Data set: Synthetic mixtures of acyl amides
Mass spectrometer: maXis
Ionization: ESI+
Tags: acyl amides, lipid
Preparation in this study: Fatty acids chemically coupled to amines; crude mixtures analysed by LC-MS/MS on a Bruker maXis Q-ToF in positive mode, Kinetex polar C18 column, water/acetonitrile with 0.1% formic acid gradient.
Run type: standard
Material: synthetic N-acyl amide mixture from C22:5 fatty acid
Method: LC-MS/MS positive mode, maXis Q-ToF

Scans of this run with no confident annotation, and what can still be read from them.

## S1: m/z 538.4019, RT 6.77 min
++++ 70-100%: 538.4025 [precursor] | +++ 30-70%: 209.1287 [C11H17N2O2+] 226.1553 [C11H20N3O2+] | ++ 10-30%: 95.0603 [C5H7N2+] 112.0865 [C5H10N3+] | + 0-10%: 144.0799 210.1348 227.1560 424.3297 520.3890
Assignment: Ion formula probably C33H52N3O3+. Estimated probability 0.65.

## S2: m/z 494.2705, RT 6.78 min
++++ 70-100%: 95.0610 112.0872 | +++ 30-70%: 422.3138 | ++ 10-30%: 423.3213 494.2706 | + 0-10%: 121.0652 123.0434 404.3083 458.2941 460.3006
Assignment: Fragments with one fitting formula: 121.0652 C8H9O+, 112.0872 C5H10N3+, 95.0610 C5H7N2+.

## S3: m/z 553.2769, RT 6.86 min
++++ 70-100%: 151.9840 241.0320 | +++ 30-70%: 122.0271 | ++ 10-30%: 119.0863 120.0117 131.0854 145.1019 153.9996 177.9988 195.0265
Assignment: Fragments with one fitting formula: 145.1019 C11H13+, 119.0863 C9H11+.

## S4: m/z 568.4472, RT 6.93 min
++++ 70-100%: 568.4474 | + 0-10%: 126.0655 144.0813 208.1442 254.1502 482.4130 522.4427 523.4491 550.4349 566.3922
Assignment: Precursor loses CH2O2 to 522.4427. Fragments with one fitting formula: 144.0813 C10H10N+.

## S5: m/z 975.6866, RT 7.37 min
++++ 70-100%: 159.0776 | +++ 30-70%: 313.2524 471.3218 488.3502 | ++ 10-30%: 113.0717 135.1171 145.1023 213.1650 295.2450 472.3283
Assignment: Fragments with one fitting formula: 135.1171 C10H15+, 113.0717 C5H9N2O+.

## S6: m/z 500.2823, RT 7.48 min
++++ 70-100%: 436.2829 [C26H39NNaO3+] 500.2797 [precursor] | +++ 30-70%: 188.0369 | ++ 10-30%: 437.2890 | + 0-10%: 124.0378 [C4H7NNaO2+] 139.0246 152.0339 [C7H6NO3+] 261.1346 274.1423 [C14H21NNaO3+] 314.1753 [C19H24NO3+]
Assignment: Ion C27H43NNaO4S+, likely [M+Na]+ of C27H43NO4S; structure open. Likely class: Carboxylic acids and derivatives. Another ion of the same compound would help confirm this. Estimated probability 0.90.

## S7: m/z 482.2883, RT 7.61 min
++++ 70-100%: 482.2874 [precursor] | ++ 10-30%: 170.0435 [C5H9NNaO4+] | + 0-10%: 121.0639 123.0438 144.0809 [C10H10N+] 147.1198 152.0335 193.0826 237.1102 [C11H18NaO4+] 293.1377 [C14H22NaO5+]
Assignment: Ion C27H41NNaO5+, likely [M+Na]+ of C27H41NO5; structure open. Likely class: Carboxylic acids and derivatives. Another ion of the same compound would help confirm this. Estimated probability 0.84.

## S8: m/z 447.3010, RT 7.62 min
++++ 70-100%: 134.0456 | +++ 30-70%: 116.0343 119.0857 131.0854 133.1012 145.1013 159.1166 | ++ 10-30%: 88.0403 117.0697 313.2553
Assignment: Fragments with one fitting formula: 145.1013 C11H13+, 133.1012 C10H13+, 131.0854 C10H11+, 119.0857 C9H11+, 117.0697 C9H9+, 116.0343 C4H6NO3+.

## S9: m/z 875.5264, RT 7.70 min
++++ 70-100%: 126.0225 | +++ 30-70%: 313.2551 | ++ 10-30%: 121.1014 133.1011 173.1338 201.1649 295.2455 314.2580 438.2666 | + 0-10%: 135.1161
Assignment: Fragments with one fitting formula: 133.1011 C10H13+, 121.1014 C9H13+.

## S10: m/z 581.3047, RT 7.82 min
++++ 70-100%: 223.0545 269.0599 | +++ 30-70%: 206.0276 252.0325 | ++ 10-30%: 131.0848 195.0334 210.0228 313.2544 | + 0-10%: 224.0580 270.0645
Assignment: Not annotated.

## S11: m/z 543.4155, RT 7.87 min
++++ 70-100%: 384.3271 [C26H42NO+] | +++ 30-70%: 385.3304 | ++ 10-30%: 214.1441 [C11H20NO3+] 231.1714 [C11H23N2O3+] | + 0-10%: 119.0845 131.0856 [C10H11+] 196.1319 213.1596 [C11H21N2O2+] 386.3320 401.3530 [C26H45N2O+]
Assignment: Ion formula probably C33H55N2O4+. Estimated probability 0.52.

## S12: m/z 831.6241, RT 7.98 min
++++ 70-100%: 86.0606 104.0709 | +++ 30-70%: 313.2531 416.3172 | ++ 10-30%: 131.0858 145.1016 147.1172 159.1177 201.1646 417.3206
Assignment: Possibly a dimer of the ion at 416.3172. Fragments with one fitting formula: 159.1177 C12H15+, 147.1172 C11H15+, 145.1016 C11H13+, 131.0858 C10H11+, 104.0709 C4H10NO2+, 86.0606 C4H8NO+.

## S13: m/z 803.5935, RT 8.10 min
++++ 70-100%: 90.0552 [C3H8NO2+] 313.2543 [C22H33O+] | +++ 30-70%: 131.0859 [C10H11+] 133.1013 [C10H13+] 145.1015 [C11H13+] 147.1173 [C11H15+] 159.1176 [C12H15+] 173.1329 [C13H17+] 201.1641 [C15H21+] 424.2843 [C24H40O6+•]
Assignment: Tentatively the lipid FA 20:5 amide of valine (C25H39NO3, [2M+H]+). Another ion of the same compound would help confirm this. Estimated probability 0.59.

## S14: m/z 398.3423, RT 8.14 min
++++ 70-100%: 117.0696 [C9H9+] 131.0842 | +++ 30-70%: 88.1128 [C5H14N+] 91.0548 [C7H7+] 143.0862 [C11H11+] 145.1006 159.1182 [C12H15+] | ++ 10-30%: 105.0701 [C8H9+] 132.0901 398.3456 [precursor]
Assignment: [M+H]+ of C27H43NO; probably amylamine-C22:6, CCC=CCC=CCC=CCC=CCC=CCC=CCCC(=O)NCCCCC or a near isomer. Likely class: Fatty Acyls. Estimated probability 0.86.
Candidates for C27H43NO [M+H]+, with the chance of each: 0.21 amylamine-C22:6, CCC=CCC=CCC=CCC=CCC=CCC=CCCC(=O)NCCCCC; 0.79 none of these

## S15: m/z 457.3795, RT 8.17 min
++++ 70-100%: 128.1076 [C7H14NO+] | +++ 30-70%: 145.1341 [C7H17N2O+] | ++ 10-30%: 384.3267 [C26H42NO+] | + 0-10%: 123.0441 125.1086 [C7H13N2+] 129.1111 131.0853 [C10H11+] 146.1377 385.3319 401.3564
Assignment: Ion C29H49N2O2+, likely [M+H]+ of C29H48N2O2; structure open. Estimated probability 0.76.

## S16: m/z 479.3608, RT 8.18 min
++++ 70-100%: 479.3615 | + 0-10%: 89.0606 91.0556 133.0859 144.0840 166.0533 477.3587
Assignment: Ion formula probably C29H48N2NaO2+. Another ion of the same compound would help confirm this.

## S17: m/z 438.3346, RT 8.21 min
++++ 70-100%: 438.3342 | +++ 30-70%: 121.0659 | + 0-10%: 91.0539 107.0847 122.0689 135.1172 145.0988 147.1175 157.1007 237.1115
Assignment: Candidate ion formulas, none certain: C22H49NO5P+ (39% of fragment height). Fragments with one fitting formula: 147.1175 C11H15+, 135.1172 C10H15+.

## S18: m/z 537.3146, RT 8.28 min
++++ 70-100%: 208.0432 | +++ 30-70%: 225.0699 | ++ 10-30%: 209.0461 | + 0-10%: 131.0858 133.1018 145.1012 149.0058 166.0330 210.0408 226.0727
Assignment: Fragments with one fitting formula: 133.1018 C10H13+, 131.0858 C10H11+.

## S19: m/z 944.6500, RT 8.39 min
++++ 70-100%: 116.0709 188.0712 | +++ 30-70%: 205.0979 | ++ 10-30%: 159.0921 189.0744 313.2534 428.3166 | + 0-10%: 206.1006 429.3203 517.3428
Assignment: Fragments with one fitting formula: 159.0921 C10H11N2+, 116.0709 C5H10NO2+.

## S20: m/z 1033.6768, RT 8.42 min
++++ 70-100%: 188.0711 [C11H10NO2+] | +++ 30-70%: 159.0923 [C10H11N2+] 205.0979 [C11H13N2O2+] | ++ 10-30%: 189.0747 | + 0-10%: 130.0653 [C9H8N+] 146.0607 [C9H8NO+] 206.1007 313.2533 [C22H33O+] 471.3379 [C32H43N2O+] 517.3427 [C33H45N2O3+]
Assignment: Ion formula probably C66H89N4O6+. Another ion of the same compound would help confirm this. Estimated probability 0.65.

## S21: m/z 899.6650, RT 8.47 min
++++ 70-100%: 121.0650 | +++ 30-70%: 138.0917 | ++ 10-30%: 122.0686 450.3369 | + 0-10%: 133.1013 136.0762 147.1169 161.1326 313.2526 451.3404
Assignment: Fragments with one fitting formula: 161.1326 C12H17+, 147.1169 C11H15+, 138.0917 C8H12NO+, 136.0762 C8H10NO+, 133.1013 C10H13+, 121.0650 C8H9O+.

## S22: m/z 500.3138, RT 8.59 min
++++ 70-100%: 500.3149 [precursor] | ++ 10-30%: 188.0687 [C9H11NNaO2+] | + 0-10%: 86.0961 [C5H12N+] 123.0404 181.0854 189.0739 195.1001 [C9H16NaO3+] 209.0803 223.0947 353.2483 [C24H33O2+]
Assignment: Ion formula probably C31H43NNaO3+. Another ion of the same compound would help confirm this. Estimated probability 0.56.

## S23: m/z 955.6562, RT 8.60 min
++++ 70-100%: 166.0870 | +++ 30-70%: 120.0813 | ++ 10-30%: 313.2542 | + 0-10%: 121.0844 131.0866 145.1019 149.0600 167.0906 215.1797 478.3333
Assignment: Fragments with one fitting formula: 166.0870 C9H12NO2+, 120.0813 C8H10N+.

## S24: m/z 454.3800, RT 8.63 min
++++ 70-100%: 370.3113 [C25H40NO+] | ++ 10-30%: 125.1082 [C7H13N2+] 371.3136 | + 0-10%: 95.0852 119.0860 [C9H11+] 135.1183 372.3218 399.3394 [C26H43N2O+] 454.3803 [precursor]
Assignment: Ion formula probably C29H48N3O+. Estimated probability 0.54.

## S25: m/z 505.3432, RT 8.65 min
++++ 70-100%: 148.0762 [C9H10NO+] | +++ 30-70%: 130.0662 [C9H8N+] 136.0759 [C8H10NO+] 158.0604 [C10H8NO+] | ++ 10-30%: 164.0716 [C9H10NO2+] 502.3804 503.3414 | + 0-10%: 119.0843 149.0801 159.0649
Assignment: Ion formula probably C32H45N2O3+. Estimated probability 0.76.

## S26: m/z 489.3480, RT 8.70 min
++++ 70-100%: 160.0761 [C10H10NO+] | +++ 30-70%: 159.0920 [C10H11N2+] | ++ 10-30%: 130.0657 [C9H8N+] 132.0813 [C9H10N+] 161.0798 177.1027 [C10H13N2O+] | + 0-10%: 132.0448 [C8H6NO+] 142.0653 [C10H8N+] 178.1064 487.3604
Assignment: Ion C32H45N2O2+, likely [M+H]+ of C32H44N2O2; structure open. Likely class: Indoles and derivatives. Estimated probability 0.88.

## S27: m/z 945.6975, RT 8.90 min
++++ 70-100%: 144.0813 [C10H10N+] | ++ 10-30%: 145.0846 161.1079 [C10H13N2+] 473.3536 [C32H45N2O+] | + 0-10%: 474.3570
Assignment: Ion formula probably C64H89N4O2+. Another ion of the same compound would help confirm this. Estimated probability 0.57.

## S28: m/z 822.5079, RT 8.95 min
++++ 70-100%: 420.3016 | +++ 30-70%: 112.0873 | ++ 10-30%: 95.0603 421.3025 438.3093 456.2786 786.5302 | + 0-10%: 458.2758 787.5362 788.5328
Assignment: Fragments with one fitting formula: 112.0873 C5H10N3+, 95.0603 C5H7N2+.

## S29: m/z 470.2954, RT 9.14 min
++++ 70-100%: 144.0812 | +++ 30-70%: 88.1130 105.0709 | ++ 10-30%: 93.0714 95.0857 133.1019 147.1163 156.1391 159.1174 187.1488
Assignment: Fragments with one fitting formula: 159.1174 C12H15+, 156.1391 C9H18NO+, 144.0812 C10H10N+, 133.1019 C10H13+, 95.0857 C7H11+.

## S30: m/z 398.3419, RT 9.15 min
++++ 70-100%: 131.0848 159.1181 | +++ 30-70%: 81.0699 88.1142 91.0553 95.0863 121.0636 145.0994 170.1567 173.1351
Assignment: Composition C27H44NO+; not identified further.

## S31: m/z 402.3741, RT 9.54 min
++++ 70-100%: 81.0704 [C6H9+] 88.1124 [C5H14N+] 107.0856 [C8H11+] 121.1005 | +++ 30-70%: 79.0552 [C6H7+] 91.0544 [C7H7+] 93.0702 [C7H9+] 95.0859 [C7H11+] 135.1169 [C10H15+] 170.1552 [C10H20NO+]
Assignment: Composition C27H48NO+; not identified further. Estimated probability 1.00.

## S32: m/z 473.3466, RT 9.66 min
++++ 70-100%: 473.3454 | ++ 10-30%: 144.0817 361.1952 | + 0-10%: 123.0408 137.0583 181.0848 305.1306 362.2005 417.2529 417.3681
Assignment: Fragments with one fitting formula: 144.0817 C10H10N+.

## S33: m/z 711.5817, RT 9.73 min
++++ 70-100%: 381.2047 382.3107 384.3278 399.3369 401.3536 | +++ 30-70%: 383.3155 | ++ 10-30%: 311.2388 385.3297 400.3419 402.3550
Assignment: No annotation.

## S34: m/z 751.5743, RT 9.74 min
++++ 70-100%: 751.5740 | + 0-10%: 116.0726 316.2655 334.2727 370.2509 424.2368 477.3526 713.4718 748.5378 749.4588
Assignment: Unassigned.
